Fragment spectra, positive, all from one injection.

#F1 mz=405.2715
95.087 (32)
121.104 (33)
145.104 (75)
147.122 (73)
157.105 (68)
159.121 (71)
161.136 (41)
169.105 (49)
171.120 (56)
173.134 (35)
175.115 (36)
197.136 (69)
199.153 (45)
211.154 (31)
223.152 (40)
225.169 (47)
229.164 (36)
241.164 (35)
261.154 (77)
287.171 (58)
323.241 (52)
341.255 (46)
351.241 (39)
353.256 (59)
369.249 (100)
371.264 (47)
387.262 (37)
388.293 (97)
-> Neutral losses: H2O to 387.262, 2 H2O to 369.249, 3 H2O to 351.241, CH2O2 + H2O to 341.255. RT = 287 s

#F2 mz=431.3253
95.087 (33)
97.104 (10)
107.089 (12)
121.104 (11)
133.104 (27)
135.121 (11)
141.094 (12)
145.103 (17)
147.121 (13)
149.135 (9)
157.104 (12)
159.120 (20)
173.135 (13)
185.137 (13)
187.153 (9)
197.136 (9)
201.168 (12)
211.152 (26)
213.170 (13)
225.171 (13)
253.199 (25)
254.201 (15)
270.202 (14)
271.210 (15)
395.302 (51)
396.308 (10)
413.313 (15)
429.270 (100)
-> No confident match or formula. RT = 297 s

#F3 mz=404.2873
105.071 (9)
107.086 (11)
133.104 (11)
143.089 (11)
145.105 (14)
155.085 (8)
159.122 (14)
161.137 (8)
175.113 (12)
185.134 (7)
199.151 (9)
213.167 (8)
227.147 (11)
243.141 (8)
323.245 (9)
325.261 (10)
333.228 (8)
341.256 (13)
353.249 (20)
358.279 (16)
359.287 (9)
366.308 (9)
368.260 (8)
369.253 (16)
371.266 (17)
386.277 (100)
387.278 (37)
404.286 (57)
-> Neutral losses: H2O to 386.277. Fragments with one fitting formula: 107.086 C8H11+, 105.071 C8H9+. RT = 300 s

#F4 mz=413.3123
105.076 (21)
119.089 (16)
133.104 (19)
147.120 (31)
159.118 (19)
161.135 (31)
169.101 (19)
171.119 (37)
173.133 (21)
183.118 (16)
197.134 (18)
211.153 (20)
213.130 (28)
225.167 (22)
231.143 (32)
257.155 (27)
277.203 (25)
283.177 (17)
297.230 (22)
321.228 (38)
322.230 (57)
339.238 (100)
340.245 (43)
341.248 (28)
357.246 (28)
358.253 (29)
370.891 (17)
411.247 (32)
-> Fragments with one fitting formula: 173.133 C13H17+, 169.101 C13H13+, 159.118 C12H15+. RT = 301 s

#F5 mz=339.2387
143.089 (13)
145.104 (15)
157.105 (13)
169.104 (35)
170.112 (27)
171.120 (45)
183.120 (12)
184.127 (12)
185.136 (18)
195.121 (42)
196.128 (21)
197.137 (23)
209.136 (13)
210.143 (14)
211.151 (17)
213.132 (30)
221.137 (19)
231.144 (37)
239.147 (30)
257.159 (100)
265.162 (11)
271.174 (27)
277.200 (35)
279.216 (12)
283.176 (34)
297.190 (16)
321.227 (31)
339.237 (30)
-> Neutral losses: C4H8 to 283.176. RT = 302 s

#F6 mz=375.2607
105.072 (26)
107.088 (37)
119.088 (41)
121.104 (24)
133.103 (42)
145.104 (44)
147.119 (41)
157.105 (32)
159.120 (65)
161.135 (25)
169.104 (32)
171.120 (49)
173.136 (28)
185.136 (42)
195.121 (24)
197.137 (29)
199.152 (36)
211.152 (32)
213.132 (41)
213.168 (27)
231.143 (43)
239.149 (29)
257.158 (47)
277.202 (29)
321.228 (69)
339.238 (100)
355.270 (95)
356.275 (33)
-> Neutral losses: 3 H2O to 321.228. RT = 304 s

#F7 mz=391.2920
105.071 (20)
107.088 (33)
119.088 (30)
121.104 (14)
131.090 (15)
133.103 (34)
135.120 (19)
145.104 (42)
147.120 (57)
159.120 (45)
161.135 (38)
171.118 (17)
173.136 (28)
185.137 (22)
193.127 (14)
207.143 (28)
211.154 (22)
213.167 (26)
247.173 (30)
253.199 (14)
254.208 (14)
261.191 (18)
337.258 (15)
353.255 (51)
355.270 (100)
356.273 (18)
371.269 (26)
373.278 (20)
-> Neutral losses: 2 H2O to 355.270. Fragments with one fitting formula: 171.118 C13H15+. RT = 310 s

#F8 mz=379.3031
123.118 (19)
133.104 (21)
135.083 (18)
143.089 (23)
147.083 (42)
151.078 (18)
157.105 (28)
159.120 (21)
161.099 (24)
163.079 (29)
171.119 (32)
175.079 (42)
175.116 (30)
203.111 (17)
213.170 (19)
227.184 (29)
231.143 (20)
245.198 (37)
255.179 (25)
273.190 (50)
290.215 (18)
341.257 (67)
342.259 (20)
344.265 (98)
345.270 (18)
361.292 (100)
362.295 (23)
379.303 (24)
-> Neutral losses: H2O to 361.292, H2O + NH3 to 344.265. RT = 320 s

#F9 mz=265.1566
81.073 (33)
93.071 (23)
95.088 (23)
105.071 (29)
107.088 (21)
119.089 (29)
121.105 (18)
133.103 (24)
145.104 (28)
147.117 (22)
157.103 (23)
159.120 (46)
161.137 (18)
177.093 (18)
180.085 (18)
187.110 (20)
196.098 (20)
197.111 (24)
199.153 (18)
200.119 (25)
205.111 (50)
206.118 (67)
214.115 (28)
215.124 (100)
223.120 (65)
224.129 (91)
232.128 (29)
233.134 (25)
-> Neutral losses: C6H6 to 187.110. Fragments with one fitting formula: 147.117 C11H15+. RT = 325 s

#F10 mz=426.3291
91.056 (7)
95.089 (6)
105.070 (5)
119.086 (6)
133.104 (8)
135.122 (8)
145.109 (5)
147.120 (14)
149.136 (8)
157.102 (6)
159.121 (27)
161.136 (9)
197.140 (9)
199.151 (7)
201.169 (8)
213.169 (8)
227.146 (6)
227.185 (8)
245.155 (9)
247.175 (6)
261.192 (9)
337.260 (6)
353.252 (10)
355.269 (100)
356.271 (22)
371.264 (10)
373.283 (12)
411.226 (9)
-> Fragments with one fitting formula: 157.102 C12H13+, 119.086 C9H11+, 105.070 C8H9+. RT = 328 s

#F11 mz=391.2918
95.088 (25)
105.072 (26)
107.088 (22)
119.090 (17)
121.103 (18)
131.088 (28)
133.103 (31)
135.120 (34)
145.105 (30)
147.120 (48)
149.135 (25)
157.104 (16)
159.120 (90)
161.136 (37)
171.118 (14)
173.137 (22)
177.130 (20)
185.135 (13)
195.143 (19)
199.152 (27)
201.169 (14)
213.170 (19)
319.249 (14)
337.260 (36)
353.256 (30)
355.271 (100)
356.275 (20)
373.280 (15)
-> Neutral losses: H2O to 373.280, 2 H2O to 355.271, 3 H2O to 337.260. Fragments with one fitting formula: 171.118 C13H15+. RT = 333 s

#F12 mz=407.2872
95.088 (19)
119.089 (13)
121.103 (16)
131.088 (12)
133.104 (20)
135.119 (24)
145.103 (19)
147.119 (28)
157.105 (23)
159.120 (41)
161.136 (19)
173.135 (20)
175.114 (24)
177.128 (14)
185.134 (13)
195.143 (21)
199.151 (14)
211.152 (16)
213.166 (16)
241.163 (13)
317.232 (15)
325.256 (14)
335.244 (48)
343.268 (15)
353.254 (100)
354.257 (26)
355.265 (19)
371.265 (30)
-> Neutral losses: 2 H2O to 371.265. RT = 337 s

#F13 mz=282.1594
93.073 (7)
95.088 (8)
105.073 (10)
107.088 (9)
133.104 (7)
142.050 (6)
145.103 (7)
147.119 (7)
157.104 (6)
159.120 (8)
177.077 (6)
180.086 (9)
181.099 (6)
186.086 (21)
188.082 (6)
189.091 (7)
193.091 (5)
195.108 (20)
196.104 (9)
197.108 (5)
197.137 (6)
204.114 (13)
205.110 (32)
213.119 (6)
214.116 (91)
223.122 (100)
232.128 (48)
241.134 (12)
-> Neutral losses: C6H6 to 204.114. RT = 337 s

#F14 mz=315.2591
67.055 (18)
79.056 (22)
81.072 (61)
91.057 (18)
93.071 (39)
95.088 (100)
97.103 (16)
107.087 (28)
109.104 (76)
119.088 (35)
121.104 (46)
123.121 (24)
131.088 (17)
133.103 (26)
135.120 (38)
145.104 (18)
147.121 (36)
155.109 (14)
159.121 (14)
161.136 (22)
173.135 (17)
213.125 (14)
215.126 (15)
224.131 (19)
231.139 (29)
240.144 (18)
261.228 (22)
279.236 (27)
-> Neutral losses: 3 H2O to 261.228. Fragments with one fitting formula: 93.071 C7H9+, 67.055 C5H7+. RT = 361 s

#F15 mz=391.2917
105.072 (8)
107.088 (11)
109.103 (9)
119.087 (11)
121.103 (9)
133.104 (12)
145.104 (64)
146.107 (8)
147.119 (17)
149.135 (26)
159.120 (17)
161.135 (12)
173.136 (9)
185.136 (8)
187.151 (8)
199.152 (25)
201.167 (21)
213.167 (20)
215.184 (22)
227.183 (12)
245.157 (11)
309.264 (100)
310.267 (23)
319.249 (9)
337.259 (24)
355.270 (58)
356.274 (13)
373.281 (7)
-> Neutral losses: 2 H2O to 355.270, 3 H2O to 337.259. RT = 367 s

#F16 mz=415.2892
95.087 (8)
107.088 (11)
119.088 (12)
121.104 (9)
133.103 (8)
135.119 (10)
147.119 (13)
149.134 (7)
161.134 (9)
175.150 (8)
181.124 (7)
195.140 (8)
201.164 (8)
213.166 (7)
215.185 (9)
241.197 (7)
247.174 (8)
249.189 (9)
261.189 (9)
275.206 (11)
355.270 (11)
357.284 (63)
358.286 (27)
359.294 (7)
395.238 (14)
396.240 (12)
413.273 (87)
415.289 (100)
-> Neutral losses: C2H4O2 to 355.270. Fragments with one fitting formula: 161.134 C12H17+. RT = 390 s

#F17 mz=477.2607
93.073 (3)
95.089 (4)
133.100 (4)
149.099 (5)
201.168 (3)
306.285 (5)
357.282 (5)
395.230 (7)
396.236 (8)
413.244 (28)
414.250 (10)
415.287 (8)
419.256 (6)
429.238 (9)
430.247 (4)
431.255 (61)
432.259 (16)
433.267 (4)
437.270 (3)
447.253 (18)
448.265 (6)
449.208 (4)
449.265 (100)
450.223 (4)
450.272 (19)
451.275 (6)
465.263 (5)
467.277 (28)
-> Candidate ion formulas, none certain: C26H41N2O2S2+ (65% of fragment height). Neutral losses: CO to 449.265, CH2O2 to 431.255, CH2O2 + H2O to 413.244. RT = 392 s

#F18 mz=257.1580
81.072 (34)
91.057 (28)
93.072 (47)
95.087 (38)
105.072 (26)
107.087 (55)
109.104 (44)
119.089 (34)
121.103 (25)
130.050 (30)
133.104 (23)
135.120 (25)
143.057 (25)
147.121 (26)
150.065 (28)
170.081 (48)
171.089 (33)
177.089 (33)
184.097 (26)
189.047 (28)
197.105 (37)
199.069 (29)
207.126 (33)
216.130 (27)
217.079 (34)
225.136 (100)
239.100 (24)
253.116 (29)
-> Unassigned. RT = 393 s

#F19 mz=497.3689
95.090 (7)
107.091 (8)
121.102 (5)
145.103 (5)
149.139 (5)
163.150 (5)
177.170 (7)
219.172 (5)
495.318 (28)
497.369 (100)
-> Fragments with one fitting formula: 149.139 C5H17N4O+, 121.102 C9H13+. RT = 407 s

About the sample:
Organism: Mus musculus
Mass spectrometer: maXis
Preparation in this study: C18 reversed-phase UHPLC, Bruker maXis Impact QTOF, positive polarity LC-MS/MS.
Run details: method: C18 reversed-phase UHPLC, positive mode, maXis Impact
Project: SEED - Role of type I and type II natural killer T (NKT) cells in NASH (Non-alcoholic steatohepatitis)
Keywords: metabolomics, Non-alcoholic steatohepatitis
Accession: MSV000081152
